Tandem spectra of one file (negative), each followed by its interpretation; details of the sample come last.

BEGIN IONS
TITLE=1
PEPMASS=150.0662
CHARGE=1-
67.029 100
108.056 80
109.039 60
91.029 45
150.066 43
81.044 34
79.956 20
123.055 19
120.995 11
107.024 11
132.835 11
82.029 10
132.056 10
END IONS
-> Neutral losses: HCN to 123.055, C2H2O to 108.056. Low-mass fragments fit 123.055 C6H7N2O-, 109.039 C5H5N2O-, 108.056 C5H6N3-, 91.029 C5H3N2-, 82.029 C4H4NO-, 81.044 C4H5N2-, 67.029 C3H3N2-. Eluted at 315 s. Collision energy 35.

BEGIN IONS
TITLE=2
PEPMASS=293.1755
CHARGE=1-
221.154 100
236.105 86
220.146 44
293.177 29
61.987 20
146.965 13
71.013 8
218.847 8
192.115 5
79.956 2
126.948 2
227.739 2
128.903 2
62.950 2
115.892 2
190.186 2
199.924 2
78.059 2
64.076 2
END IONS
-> Ion formula C17H25O4-; adduct and structure open. A better scan would help confirm this. Eluted at 319 s. Collision energy 35.

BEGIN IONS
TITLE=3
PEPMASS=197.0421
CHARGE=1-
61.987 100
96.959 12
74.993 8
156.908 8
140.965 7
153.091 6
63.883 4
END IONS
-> Likely inorganic or metal-containing ion. Eluted at 315 s. Collision energy 35.

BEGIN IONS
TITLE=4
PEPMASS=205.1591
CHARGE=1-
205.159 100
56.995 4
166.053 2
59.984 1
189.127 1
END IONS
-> Best ion formula, uncertain: C14H21O-. A better scan would help confirm this. Eluted at 310 s. Collision energy 35.

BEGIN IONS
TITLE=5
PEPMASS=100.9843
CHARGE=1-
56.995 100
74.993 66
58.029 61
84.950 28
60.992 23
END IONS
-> Neutral losses: CO2 to 56.995. Eluted at 316 s. Collision energy 35.

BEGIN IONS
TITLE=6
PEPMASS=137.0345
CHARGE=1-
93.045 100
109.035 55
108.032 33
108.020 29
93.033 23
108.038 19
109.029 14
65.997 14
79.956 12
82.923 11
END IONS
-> Neutral losses: CO2 to 93.045. Low-mass fragments fit 93.045 C5H5N2-. The spectrum may be mixed. Eluted at 321 s. Collision energy 35.

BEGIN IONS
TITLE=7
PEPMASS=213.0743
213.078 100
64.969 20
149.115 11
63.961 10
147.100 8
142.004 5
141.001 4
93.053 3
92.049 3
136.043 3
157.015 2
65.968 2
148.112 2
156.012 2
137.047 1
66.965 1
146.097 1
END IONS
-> Low-mass fragments fit 92.049 C6H6N-. The spectrum may be mixed. Eluted at 316 s. Collision energy 35.

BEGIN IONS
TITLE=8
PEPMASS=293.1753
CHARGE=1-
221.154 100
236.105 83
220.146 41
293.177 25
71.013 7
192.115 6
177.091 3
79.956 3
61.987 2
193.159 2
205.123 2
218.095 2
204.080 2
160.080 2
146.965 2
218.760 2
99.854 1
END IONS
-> Ion formula C17H25O4-; adduct and structure open. A better scan would help confirm this. Eluted at 307 s. Collision energy 35.

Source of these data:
Acquired on: Q Exactive
Latitude and longitude as deposited: 48.15 N, 123.01 W
Material: marine particulate matter on filter
Treatment: 13C7,15N-labelled homarine
Dose: 90 nM
Method: HILIC negative mode DDA
Setting: Puget Sound seawater, 8 m depth, summer
Time: 48 hours
Title: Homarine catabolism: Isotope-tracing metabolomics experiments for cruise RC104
